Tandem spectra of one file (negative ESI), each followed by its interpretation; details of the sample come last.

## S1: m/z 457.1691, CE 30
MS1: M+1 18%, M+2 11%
strong (>30%): 125.017 [C5H5N2S-] 126.020
medium (5-30%): 98.006 [C4H4NS-] 169.007 [C6H5N2O2S-] 256.059 [C12H16O2S2-•] 170.010 126.016 441.786 283.227
weak (<5%): 291.292 65.963 65.913
-> [2M-H]- of C9H15N3O2S; best candidate, uncertain: Ergothioneine, C[N+](C)(C)C(Cc1cnc([S-])[nH]1)C(=O)O. Another ion of the same compound would help confirm this. (p = 0.65). Eluted at 10.6 min.

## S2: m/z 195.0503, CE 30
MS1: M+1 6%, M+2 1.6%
strong (>30%): 195.050 [C6H11O7- precursor] 176.895 75.008 [C2H3O3-]
medium (5-30%): 129.018 [C5H5O4-] 99.008 [C4H3O3-] 159.029 [C6H7O5-] 177.040 [C6H9O6-] 59.013 [C2H3O2-] 87.008 [C3H3O3-]
weak (<5%): 89.023 [C3H5O3-] 71.013 [C3H3O2-] 85.028 [C4H5O2-] 57.033 [C3H5O-]
-> Likely Gluconic acid, O=C(O)C(O)C(O)C(O)C(O)CO or a close isomer (C6H12O7, [M-H]-). Likely class: Organooxygen compounds. (p = 0.87). Eluted at 10.6 min.
Ranked candidates for C6H12O7 [M-H]-: Gluconic acid, O=C(O)C(O)C(O)C(O)C(O)CO 0.87; something else 0.13

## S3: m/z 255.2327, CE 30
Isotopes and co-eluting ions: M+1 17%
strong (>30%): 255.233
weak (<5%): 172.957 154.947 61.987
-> The ion is C16H31O2-. May be an in-source fragment. Eluted at 10.6 min.

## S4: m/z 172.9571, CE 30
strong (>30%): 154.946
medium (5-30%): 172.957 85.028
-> Reads as inorganic or metal-containing ion. (p = 0.80). Eluted at 10.6 min.

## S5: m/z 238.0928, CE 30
strong (>30%): 59.013 [C2H3O2-] 61.987 179.055 [C6H11O6-]
medium (5-30%): 219.996 137.990 99.008 [C4H3O3-] 138.987 [C2H3O7-] 119.980 176.985 139.986 161.045 [C6H9O5-] 176.038 195.982 124.007
weak (<5%): 233.767 152.002 220.992 80.964
-> Best ion formula, uncertain: C8H16NO7-. (p = 0.83). Eluted at 10.6 min.

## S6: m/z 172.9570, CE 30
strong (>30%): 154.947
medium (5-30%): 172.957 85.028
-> Mass differences fit H2O to 154.947. Formula candidates: C5H2ClN2OS- 0.38. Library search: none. Eluted at 10.7 min.

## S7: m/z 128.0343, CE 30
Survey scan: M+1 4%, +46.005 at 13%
strong (>30%): 128.034 [C5H6NO3- precursor]
weak (<5%): 85.029 [C4H5O2-] 82.029 [C4H4NO-] 101.023 [C4H5O3-] 110.043 84.044 [C4H6NO-]
-> Best ion formula, uncertain: C5H6NO3-. A better scan would help confirm this. (p = 0.86). Eluted at 10.7 min.

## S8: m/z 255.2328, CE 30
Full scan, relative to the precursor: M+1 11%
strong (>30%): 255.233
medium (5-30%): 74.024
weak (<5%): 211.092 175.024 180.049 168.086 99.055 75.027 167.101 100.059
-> Best ion formula, uncertain: C16H31O2-. Eluted at 10.7 min.

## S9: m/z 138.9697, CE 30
strong (>30%): 94.980 [CH3O3S-] 138.970 [C2H3O5S- precursor]
medium (5-30%): 79.956
-> Likely Sulfoacetic acid, O=C(O)CS(=O)(=O)O (C2H4O5S, [M-H]-). Likely class: Organic sulfonic acids and derivatives. (p = 0.79). Eluted at 10.7 min.
Ranked candidates for C2H4O5S [M-H]-: Sulfoacetic acid, O=C(O)CS(=O)(=O)O 0.79; something else 0.21

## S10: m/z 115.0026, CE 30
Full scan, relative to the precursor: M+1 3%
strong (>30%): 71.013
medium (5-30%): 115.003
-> Mass differences fit CO2 to 71.013. No confident formula. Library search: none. Eluted at 10.7 min.

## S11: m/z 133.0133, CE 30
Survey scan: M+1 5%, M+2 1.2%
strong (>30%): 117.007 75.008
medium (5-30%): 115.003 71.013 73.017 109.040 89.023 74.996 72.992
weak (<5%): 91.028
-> C4H5O5-; most likely C4H6O5 as [M-H]-. No structure assigned. Some main peaks are unassigned, so the spectrum may be mixed. Eluted at 10.7 min.

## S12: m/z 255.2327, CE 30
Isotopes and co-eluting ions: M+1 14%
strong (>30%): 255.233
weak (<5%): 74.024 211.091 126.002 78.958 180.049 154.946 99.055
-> C16H31O2-; most likely C16H32O2 as [M-H]-. No structure assigned. Eluted at 10.7 min.

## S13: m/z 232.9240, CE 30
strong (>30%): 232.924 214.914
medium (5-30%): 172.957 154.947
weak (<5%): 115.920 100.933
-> Reads as inorganic or metal-containing ion. (p = 0.80). Eluted at 10.8 min.

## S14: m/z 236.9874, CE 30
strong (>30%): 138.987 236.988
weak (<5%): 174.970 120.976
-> Reads as inorganic or metal-containing ion. (p = 0.80). Eluted at 10.8 min.

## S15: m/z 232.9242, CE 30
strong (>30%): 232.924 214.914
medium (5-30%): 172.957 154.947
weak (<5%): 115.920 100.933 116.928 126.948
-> Reads as inorganic or metal-containing ion. (p = 0.80). Eluted at 10.8 min.

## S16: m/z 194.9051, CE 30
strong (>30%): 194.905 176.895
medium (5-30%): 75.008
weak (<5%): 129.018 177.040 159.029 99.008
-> Reads as inorganic or metal-containing ion. A better scan would help confirm this. (p = 0.78). Eluted at 10.8 min.

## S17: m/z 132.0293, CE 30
strong (>30%): 115.003 [C4H3O4-] 88.039 [C3H6NO2-] 71.013 [C3H3O2-]
medium (5-30%): 132.029 [C4H6NO4- precursor] 72.992 [C2HO3-] 89.023 [C3H5O3-]
-> [M-H]- of C4H7NO4; a weak lead is Aspartic acid, NC(CC(=O)O)C(=O)O or something close to it. (p = 0.59). Eluted at 10.8 min.
Ranked candidates for C4H7NO4 [M-H]-: Aspartic acid, NC(CC(=O)O)C(=O)O 0.48; 4-amino-2-hydroxy-4-oxobutanoic acid, NC(=O)CC(O)C(=O)O 0.09; something else 0.43

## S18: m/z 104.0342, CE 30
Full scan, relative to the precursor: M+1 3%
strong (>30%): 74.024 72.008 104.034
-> Mass differences fit CH2O to 74.024, CH4O to 72.008. No confident formula. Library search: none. Eluted at 10.8 min.

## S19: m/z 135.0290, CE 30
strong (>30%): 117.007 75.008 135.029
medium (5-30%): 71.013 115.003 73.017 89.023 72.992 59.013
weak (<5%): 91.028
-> The ion is C4H7O5-. The spectrum may be mixed. Eluted at 10.9 min.

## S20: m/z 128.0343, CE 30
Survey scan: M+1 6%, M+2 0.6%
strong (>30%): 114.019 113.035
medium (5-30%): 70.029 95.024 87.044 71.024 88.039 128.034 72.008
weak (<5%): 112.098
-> Best ion formula, uncertain: C5H6NO3-. Some main peaks are unassigned, so the spectrum may be mixed. Eluted at 10.9 min.

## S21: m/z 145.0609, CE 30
strong (>30%): 102.055 [C4H8NO2-] 128.034 [C5H6NO3-]
-> Likely Glutamine, NC(=O)CCC(N)C(=O)O (C5H10N2O3, [M-H]-). Likely class: Carboxylic acids and derivatives. (p = 0.83). Eluted at 10.9 min.
Ranked candidates for C5H10N2O3 [M-H]-: Glutamine, NC(=O)CCC(N)C(=O)O 0.83; something else 0.17

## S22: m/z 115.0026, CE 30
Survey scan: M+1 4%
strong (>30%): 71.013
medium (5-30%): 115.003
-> Mass differences fit CO2 to 71.013. No confident formula. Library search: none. Eluted at 10.9 min.

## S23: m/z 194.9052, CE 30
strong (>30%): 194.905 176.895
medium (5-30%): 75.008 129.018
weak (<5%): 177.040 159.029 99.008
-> No confident formula. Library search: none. Eluted at 10.9 min.

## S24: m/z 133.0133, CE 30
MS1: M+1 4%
strong (>30%): 115.003 [C4H3O4-] 133.013 [C4H5O5- precursor] 71.013 [C3H3O2-]
medium (5-30%): 72.992 [C2HO3-] 89.023 [C3H5O3-]
-> [M-H]- of C4H6O5; best candidate, uncertain: Malic acid, O=C(O)CC(O)C(=O)O. Likely class: Hydroxy acids and derivatives. (p = 0.55). Eluted at 10.9 min.
Ranked candidates for C4H6O5 [M-H]-: Malic acid, O=C(O)CC(O)C(=O)O 0.55; 2,3-dihydroxy-4-oxobutanoic acid, O=CC(O)C(O)C(=O)O 0.03; something else 0.42

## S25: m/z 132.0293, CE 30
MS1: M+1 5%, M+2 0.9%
strong (>30%): 117.007 75.008 [C2H3O3-]
medium (5-30%): 71.013 [C3H3O2-] 115.003 [C4H3O4-] 73.017 89.023 [C3H5O3-] 72.992 [C2HO3-] 59.013 [C2H3O2- acetate or sugar cross-ring ion] 99.925
-> Likely Aspartic acid, NC(CC(=O)O)C(=O)O (C4H7NO4, [M-H]-). Likely class: Carboxylic acids and derivatives. A better scan would help confirm this. (p = 0.85). Eluted at 10.9 min.
Ranked candidates for C4H7NO4 [M-H]-: Aspartic acid, NC(CC(=O)O)C(=O)O 0.85; something else 0.15

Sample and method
Sample origin: Mus musculus
Acquired on: Thermo Q Exactive HF-X Orbitrap
Study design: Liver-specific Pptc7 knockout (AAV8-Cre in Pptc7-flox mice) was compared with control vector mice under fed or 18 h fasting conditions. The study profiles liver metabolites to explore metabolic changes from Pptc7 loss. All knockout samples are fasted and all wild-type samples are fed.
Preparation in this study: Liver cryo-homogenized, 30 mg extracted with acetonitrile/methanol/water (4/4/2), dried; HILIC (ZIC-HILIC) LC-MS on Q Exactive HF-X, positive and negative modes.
Genotype: wild type
Extract: acetonitrile/methanol/water 4/4/2
Material: Liver
Treatment: fed (control)
Method: HILIC negative mode
Title: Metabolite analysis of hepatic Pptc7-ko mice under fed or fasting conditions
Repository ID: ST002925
